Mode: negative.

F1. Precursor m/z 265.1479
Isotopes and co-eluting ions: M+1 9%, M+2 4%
265.1488 100 C12H25O4S- precursor
96.9590 6 HO4S-
112.9847 3
247.1134 1
Annotation: Ion formula probably C12H25O4S-. It comes off at 1.3 min. CE 25.
Chance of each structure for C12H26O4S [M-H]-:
- 0.27 Dodecyl sulfate, CCCCCCCCCCCCOS(=O)(=O)O
- 0.73 something else

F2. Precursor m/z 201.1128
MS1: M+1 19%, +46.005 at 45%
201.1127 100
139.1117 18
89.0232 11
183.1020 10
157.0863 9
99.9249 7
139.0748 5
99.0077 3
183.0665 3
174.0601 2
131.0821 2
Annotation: Ion formula C10H17O4-; adduct and structure open. Possibly formed in the source. It comes off at 1.3 min. CE 25.

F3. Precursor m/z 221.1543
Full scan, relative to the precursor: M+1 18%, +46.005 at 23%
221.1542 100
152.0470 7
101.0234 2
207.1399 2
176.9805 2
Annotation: Ion formula C14H21O2-; adduct and structure open. Possibly formed in the source. It comes off at 1.4 min. CE 25.

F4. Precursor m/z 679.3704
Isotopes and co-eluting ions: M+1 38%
499.3064 100 C30H43O6-
228.0001 5
301.2238 5
595.2949 4
115.9194 4
158.9743 4
168.0524 4
219.2176 4
Annotation: Ion formula C36H55O12-; adduct and structure open. A better scan would help confirm this. It comes off at 1.4 min. CE 25.

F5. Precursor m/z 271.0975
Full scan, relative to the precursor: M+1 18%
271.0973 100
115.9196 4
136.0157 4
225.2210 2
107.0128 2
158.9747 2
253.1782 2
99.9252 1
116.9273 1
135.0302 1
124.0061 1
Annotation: Ion formula probably C16H15O4-. A better scan would help confirm this. It comes off at 1.4 min. CE 25.

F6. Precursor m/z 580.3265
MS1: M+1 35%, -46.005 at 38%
580.3247 100 C27H51NO10P- precursor
295.2273 61 C18H31O3-
520.3049 60 C25H47NO8P-
301.2291 41
484.0106 20
361.1361 18
Annotation: Ion formula probably C27H51NO10P-. Another ion of the same compound would help confirm this. It comes off at 1.4 min. CE 25.

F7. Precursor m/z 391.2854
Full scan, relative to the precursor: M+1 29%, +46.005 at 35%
391.2855 100 C24H39O4- precursor
255.2328 9 C16H31O2-
301.2211 1
152.9950 1
376.4330 1
382.9008 1
279.8356 1
126.1499 1
Annotation: Ion formula probably C24H39O4-. It comes off at 1.4 min. CE 25.

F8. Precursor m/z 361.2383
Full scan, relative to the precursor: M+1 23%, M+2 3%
361.2379 100 C22H33O4- precursor
273.1858 17 C18H25O2-
153.0917 15 C9H13O2-
343.2277 11 C22H31O3-
87.0441 11 C4H7O2-
233.1541 8 C15H21O2-
229.1960 6 C17H25-
281.2289 6
193.1223 6 C12H17O2-
113.0599 6 C6H9O2-
127.0756 6 C7H11O2-
189.1645 5 C14H21-
293.1775 5
109.0648 4
Annotation: C22H33O4-; most likely C22H34O4 as [M-H]-. No structure assigned. Class: Fatty Acyls. It comes off at 1.5 min. CE 25.

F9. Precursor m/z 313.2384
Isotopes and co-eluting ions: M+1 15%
313.2383 100 C18H33O4- precursor
201.1127 7 C10H17O4-
75.0076 7
295.2278 6 C18H31O3-
183.1384 6 C11H19O2-
129.0915 3 C7H13O2-
255.2333 2 C16H31O2-
269.2131 1
277.2172 1 C18H29O2-
171.1019 1 C9H15O3-
Annotation: Likely the lipid FA 18:1;O2 (C18H34O4, [M-H]-). It comes off at 1.5 min. CE 25.

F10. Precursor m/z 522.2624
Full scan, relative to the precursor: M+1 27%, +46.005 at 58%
281.2273 100 C21H29-
325.2176 58 C22H29O2-
214.0483 46 C5H13NO6P-
522.2597 43 C27H41NO7P- precursor
227.1791 14
196.0374 12 C5H11NO5P-
140.0112 7 C2H7NO4P-
189.1650 6 C14H21-
386.2355 5
133.1008 5
152.9947 5 C3H6O5P-
168.0584 4
175.1492 4
149.1324 3
Annotation: Tentatively the lipid LPE 22:7 (C27H42NO7P, [M-H]-). It comes off at 1.5 min. CE 25.

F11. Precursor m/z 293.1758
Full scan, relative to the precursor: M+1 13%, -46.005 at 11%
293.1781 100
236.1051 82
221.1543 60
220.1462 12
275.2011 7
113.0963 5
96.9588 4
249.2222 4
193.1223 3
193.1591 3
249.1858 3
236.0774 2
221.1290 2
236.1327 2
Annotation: Formula candidates: C17H25O4- (61% of fragment height). Assuming C17H25O4-: fragment formulas: 221.1543 C14H21O2-, 113.0963 C7H13O-. It comes off at 1.5 min. CE 25.

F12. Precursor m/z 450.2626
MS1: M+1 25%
253.2171 100 C16H29O2-
450.2631 31 C21H41NO7P- precursor
196.0375 9 C5H11NO5P-
214.0484 2
Annotation: Tentatively the lipid LPE 16:1 (C21H42NO7P, [M-H]-). It comes off at 1.6 min. CE 25.

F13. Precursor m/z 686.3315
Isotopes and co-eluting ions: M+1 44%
524.2776 100 C27H43NO7P-
327.2330 86 C22H31O2-
686.3318 67 C33H53NO12P- precursor
268.0596 28 C8H15NO7P-
196.0376 22 C5H11NO5P-
152.9952 21 C3H6O5P-
283.2434 20 C21H31-
214.0477 7 C5H13NO6P-
327.1908 5
566.2886 5 C29H45NO8P-
229.1960 4 C17H25-
279.2335 4
122.0008 3
87.0487 3
Annotation: Ion formula probably C33H53NO12P-. It comes off at 1.6 min. CE 25.
Chance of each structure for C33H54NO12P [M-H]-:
- 0.32 CCC=CCC=CCC=CCC=CCC=CCC=CCCC(=O)OCC(O)COP(=O)(O)OCCNCC1(O)OCC(O)C(O)C1O
- 0.27 CCC=CCC=CCC=CCC=CCC=CCC=CCCC(=O)OC(CO)COP(=O)(O)OCCNCC1(O)OCC(O)C(O)C1O
- 0.41 something else

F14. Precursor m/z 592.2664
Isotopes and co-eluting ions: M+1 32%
327.2328 100 C22H31O2-
524.2785 66 C27H43NO7P-
283.2431 36 C21H31-
196.0382 10
301.2218 7
214.0483 7
305.2393 5
532.3199 5
229.1960 4
152.9951 4
592.2620 3 C28H44NNaO9P- precursor
304.2368 3
140.0111 3
546.2445 2
Annotation: Tentatively the lipid LPE 22:6 (C27H44NO7P, [M-H+HCOONa]-). Another ion of the same compound would help confirm this. It comes off at 1.6 min. CE 25.

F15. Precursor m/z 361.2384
361.2383 100 C22H33O4- precursor
343.2266 35 C22H31O3-
131.0341 17 C5H7O4-
229.1963 17 C17H25-
101.0235 11 C4H5O3-
87.0440 10
301.2329 8
153.0923 8 C9H13O2-
299.2384 7 C21H31O-
273.1872 7
281.2259 6
115.0389 5
162.0291 5
233.1550 5 C15H21O2-
Annotation: Tentatively the lipid FA 22:5;O2 (C22H34O4, [M-H]-). It comes off at 1.6 min. CE 25.

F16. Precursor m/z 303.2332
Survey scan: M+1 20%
303.2329 100 C20H31O2- precursor
259.2433 8 C19H31-
301.2238 3
205.1951 2 C15H25-
285.2223 1 C20H29O-
125.0352 1
274.1476 1
110.9454 1
105.9065 1
257.1793 1
Annotation: Likely the lipid FA 20:4 (C20H32O2, [M-H]-). A better scan would help confirm this. It comes off at 1.7 min. CE 25.

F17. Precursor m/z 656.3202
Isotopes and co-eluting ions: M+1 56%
327.2330 100 C22H31O2-
656.3214 94 C30H52NNaO11P- precursor
112.9847 85 C2H2NaO4-
524.2783 83 C27H43NO7P-
283.2429 37 C21H31-
279.2332 25 C18H31O2-
268.0593 24
152.9952 24
196.0378 21
476.2783 10
301.2252 8
596.3040 5
566.2905 4
229.1972 4
Annotation: Ion formula probably C30H52NNaO11P-. Another ion of the same compound would help confirm this. It comes off at 1.7 min. CE 25.

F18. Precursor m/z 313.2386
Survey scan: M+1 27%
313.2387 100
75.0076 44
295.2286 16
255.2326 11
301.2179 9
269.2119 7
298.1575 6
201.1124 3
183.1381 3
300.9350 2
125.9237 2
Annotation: C18H33O4-; most likely C18H34O4 as [M-H]-. No structure assigned. It comes off at 1.7 min. CE 25.

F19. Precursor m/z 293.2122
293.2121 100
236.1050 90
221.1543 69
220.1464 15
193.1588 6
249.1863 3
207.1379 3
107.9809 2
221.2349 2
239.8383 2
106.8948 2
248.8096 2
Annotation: C18H29O3-; most likely C18H30O3 as [M-H]-. No structure assigned. The spectrum may be mixed. It comes off at 1.8 min. CE 25.

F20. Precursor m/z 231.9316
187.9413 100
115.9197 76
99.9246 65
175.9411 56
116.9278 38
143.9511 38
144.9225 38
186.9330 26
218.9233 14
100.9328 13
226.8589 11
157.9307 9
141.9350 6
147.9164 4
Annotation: Likely inorganic or metal-containing ion. It comes off at 1.8 min. CE 25.

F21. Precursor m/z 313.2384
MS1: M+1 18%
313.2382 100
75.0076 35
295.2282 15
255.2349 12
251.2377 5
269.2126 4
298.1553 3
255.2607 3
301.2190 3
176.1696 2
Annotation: C18H33O4-; most likely C18H34O4 as [M-H]-. No structure assigned. It comes off at 1.9 min. CE 25.

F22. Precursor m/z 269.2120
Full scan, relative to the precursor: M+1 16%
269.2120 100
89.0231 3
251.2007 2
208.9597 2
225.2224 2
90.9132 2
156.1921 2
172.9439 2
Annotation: Ion formula C16H29O3-; adduct and structure open. A better scan would help confirm this. It comes off at 1.9 min. CE 25.

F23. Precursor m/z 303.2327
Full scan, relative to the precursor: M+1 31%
303.2327 100 C20H31O2- precursor
259.2430 13 C19H31-
125.0347 4
170.9748 4
Annotation: C20H31O2-; most likely C20H32O2 as [M-H]-. No structure assigned. It comes off at 1.9 min. CE 25.

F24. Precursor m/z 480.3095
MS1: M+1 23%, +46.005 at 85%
255.2326 100 C16H31O2-
480.3097 28 C23H47NO7P- precursor
224.0689 7 C7H15NO5P-
242.0795 2
Annotation: C23H47NO7P-; most likely C23H48NO7P as [M-H]-. No structure assigned. Class: Glycerophospholipids. It comes off at 1.9 min. CE 25.
Chance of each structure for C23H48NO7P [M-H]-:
- 0.30 CCCCCCCCCCCCCCCC(=O)OCC(O)COP(=O)(O)OCCN(C)C
- 0.70 something else

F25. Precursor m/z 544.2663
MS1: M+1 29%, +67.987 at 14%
279.2328 100 C18H31O2-
152.9949 72
476.2781 67 C23H43NO7P-
457.2361 26 C23H38O7P-
544.2640 8 C24H44NNaO9P- precursor
196.0381 8
78.9580 5
171.0058 5
484.3243 4
214.0481 3
476.1994 2
Annotation: Tentatively the lipid LPE 18:2 (C23H44NO7P, [M-H+HCOONa]-). Another ion of the same compound would help confirm this. It comes off at 1.9 min. CE 25.

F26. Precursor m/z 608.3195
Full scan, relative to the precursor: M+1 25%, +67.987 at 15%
112.9846 100 C2H2NaO4-
279.2328 12 C18H31O2-
608.3136 10 C26H52NNaO11P- precursor
476.2773 10 C23H43NO7P-
255.2339 7
145.0495 5
113.0233 4 C5H5O3-
152.9951 3
196.0371 2
452.2774 2
Annotation: Ion formula probably C26H52NNaO11P-. Another ion of the same compound would help confirm this. It comes off at 1.9 min. CE 25.

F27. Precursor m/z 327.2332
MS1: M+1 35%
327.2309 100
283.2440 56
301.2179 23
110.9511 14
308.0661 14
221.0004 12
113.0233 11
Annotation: Ion formula C22H31O2-; adduct and structure open. Possibly formed in the source. It comes off at 1.9 min. CE 25.

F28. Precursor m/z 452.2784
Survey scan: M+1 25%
255.2328 100 C16H31O2-
452.2786 16 C21H43NO7P- precursor
214.0484 2
Annotation: Tentatively the lipid LPE 16:0 (C21H44NO7P, [M-H]-). It comes off at 1.9 min. CE 25.

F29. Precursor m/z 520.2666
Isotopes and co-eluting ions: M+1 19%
452.2782 100 C21H43NO7P-
255.2327 96 C16H31O2-
196.0376 10
152.9951 8
281.2484 4 C18H33O2-
433.2384 3
214.0488 2
Annotation: Tentatively the lipid LPE 16:0 (C21H44NO7P, [M-H+HCOONa]-). Another ion of the same compound would help confirm this. It comes off at 2.0 min. CE 25.

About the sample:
Species: Mus musculus
Instrument: Thermo Q Exactive Plus Orbitrap
Genotype: wild type
Treatment: 24 h fasting then N-acetylcysteine
Method: negative mode, reversed phase C18
Time: 3 h NAC
Material: liver
Sample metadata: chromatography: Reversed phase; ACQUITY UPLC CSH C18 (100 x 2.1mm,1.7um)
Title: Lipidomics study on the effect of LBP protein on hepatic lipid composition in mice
